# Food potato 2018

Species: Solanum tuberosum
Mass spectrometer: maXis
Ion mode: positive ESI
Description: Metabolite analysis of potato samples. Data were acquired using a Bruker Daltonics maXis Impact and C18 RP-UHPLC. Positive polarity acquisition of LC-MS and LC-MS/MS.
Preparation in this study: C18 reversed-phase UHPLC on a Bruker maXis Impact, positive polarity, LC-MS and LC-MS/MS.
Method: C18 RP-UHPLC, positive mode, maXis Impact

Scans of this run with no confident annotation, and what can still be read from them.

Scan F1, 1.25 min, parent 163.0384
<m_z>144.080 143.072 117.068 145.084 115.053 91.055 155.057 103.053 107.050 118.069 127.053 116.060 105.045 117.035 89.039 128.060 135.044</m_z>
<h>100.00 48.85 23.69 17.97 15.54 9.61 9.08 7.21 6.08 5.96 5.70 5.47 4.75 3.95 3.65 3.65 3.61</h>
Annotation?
Ion formula probably C9H7O3+. Some main peaks are unassigned, so the spectrum may be mixed.

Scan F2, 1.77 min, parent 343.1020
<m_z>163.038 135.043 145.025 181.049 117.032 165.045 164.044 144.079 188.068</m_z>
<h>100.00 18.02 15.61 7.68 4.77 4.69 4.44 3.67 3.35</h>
<ion>"C9H7O3+" "C8H7O2+" "" "C9H9O4+" "" "" "" "" ""</ion>
Identity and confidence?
Tentatively Caffeic acid hexoside, O=C(C=Cc1ccc(O)c(O)c1)OC1OC(CO)C(O)C(O)C1O or a related isomer (C15H18O9, [M+H]+). Class: Cinnamic acids and derivatives.
Ranked candidates for C15H18O9 [M+H]+: Caffeic acid hexoside, O=C(C=Cc1ccc(O)c(O)c1)OC1OC(CO)C(O)C(O)C1O 0.60; Caffeic acid 3-glucoside, O=C(O)C=Cc1ccc(O)c(OC2OC(CO)C(O)C(O)C2O)c1 0.04; something else 0.36

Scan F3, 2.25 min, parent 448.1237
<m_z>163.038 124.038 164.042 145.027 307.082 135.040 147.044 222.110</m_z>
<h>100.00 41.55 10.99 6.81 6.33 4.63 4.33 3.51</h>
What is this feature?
Not annotated.

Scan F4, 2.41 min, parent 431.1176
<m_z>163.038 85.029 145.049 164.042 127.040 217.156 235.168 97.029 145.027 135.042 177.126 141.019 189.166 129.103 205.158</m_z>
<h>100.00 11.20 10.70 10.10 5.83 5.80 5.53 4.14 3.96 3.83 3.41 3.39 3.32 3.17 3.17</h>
<ion>"C9H7O3+" "C4H5O2+" "C6H9O4+" "" "C6H7O3+" "" "" "C5H5O2+" "" "" "" "" "" "" ""</ion>
Which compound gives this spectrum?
Ion C18H23O12+, likely [M+H]+ of C18H22O12; structure open.

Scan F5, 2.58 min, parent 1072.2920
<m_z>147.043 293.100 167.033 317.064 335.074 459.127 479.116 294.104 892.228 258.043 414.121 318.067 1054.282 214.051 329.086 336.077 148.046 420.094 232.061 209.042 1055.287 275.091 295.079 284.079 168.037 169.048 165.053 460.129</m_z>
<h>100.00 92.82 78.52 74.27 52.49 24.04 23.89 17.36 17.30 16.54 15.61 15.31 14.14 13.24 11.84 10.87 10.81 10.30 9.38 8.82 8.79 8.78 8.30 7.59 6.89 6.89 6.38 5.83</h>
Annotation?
Losses from the precursor: H2O to 1054.282, C6H12O6 to 892.228.

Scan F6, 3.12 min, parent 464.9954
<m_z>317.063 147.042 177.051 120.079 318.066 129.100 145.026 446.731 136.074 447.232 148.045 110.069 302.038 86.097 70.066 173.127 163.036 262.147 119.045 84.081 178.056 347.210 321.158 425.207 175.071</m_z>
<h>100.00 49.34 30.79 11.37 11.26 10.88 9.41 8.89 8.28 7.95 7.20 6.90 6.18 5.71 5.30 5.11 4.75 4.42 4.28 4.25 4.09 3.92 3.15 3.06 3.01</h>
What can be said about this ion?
Small ions: 86.097 C5H12N+, 70.066 C4H8N+.

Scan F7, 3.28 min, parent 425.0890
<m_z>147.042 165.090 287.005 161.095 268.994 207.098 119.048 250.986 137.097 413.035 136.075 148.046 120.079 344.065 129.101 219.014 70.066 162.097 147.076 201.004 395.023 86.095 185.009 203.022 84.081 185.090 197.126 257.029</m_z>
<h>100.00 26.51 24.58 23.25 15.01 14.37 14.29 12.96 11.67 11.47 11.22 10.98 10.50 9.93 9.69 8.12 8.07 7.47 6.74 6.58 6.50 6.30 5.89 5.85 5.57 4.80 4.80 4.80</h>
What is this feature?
Small ions: 137.097 C9H13O+, 86.095 C5H12N+, 84.081 C5H10N+, 70.066 C4H8N+.

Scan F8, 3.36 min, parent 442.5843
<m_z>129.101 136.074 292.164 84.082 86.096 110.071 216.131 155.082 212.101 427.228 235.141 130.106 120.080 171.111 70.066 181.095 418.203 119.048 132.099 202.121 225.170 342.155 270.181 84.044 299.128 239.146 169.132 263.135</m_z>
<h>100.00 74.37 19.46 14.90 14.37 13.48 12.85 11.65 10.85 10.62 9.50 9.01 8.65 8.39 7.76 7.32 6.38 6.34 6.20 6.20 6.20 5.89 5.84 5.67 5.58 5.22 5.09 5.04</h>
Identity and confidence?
Small ions: 86.096 C5H12N+, 84.082 C5H10N+, 84.044 C4H6NO+, 70.066 C4H8N+.

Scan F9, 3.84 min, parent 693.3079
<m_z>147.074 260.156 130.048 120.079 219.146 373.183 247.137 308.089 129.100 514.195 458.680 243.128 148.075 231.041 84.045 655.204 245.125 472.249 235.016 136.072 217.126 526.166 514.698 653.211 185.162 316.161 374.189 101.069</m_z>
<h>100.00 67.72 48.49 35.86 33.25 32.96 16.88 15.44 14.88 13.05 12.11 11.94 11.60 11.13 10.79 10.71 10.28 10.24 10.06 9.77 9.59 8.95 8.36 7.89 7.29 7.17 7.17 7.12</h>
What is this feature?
Small ions: 101.069 C4H9N2O+, 84.045 C4H6NO+.

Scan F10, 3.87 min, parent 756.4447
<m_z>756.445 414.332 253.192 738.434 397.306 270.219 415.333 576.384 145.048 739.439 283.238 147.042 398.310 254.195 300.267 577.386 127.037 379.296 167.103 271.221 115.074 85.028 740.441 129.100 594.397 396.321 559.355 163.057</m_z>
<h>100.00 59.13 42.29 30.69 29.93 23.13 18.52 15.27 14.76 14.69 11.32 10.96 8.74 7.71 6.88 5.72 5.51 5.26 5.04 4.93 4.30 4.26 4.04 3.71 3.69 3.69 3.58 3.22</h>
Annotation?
Losses from the precursor: H2O to 738.434, C6H12O6 to 576.384. Small ions: 85.028 C4H5O2+.

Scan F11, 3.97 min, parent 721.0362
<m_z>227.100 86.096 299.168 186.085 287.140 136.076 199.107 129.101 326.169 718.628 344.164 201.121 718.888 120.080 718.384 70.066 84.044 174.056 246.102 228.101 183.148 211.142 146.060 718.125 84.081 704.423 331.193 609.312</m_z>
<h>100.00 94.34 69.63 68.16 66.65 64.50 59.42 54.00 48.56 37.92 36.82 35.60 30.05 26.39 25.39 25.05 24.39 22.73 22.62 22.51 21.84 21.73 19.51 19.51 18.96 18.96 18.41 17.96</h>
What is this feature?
Small ions: 86.096 C5H12N+, 84.081 C5H10N+, 84.044 C4H6NO+, 70.066 C4H8N+.

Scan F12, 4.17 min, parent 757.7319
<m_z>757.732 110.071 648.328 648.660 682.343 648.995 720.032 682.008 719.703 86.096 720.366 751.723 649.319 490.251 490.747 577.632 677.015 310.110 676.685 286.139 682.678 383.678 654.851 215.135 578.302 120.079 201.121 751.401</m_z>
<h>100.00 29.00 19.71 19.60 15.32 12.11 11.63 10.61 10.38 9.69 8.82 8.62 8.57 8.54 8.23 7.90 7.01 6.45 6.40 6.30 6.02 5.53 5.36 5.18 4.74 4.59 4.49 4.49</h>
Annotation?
Small ions: 86.096 C5H12N+.

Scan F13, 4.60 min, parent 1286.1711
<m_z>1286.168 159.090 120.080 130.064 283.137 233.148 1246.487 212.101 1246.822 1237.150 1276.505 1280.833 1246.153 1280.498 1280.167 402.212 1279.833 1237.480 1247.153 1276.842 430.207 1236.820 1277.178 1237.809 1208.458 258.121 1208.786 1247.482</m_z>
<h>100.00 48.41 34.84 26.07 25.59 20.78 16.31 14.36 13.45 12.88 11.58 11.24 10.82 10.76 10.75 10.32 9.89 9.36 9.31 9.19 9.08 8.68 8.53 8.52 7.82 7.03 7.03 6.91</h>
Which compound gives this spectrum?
Small ions: 120.080 C8H10N+.

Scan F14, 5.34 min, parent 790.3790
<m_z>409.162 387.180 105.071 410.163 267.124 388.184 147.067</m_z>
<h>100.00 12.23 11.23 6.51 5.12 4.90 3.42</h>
<ion>"C24H25O6+" "C22H27O6+" "" "" "" "" ""</ion>
What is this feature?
Ion formula probably C44H56NO12+. This ion alone may not settle the call.

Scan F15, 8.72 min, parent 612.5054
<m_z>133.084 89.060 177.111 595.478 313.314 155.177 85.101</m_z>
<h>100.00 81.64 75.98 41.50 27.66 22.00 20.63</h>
<ion>"" "" "" "C32H67O9+" "" "" "C6H13+"</ion>
What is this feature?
Tentatively CCCCCCCCCCCCCCCCOCCOCCOCCOCCOCCOCCOCCOCCO or a related isomer (C32H66O9, [M+NH4]+). Class: Organooxygen compounds.
Ranked candidates for C32H66O9 [M+NH4]+: CCCCCCCCCCCCCCCCOCCOCCOCCOCCOCCOCCOCCOCCO 0.51; something else 0.49
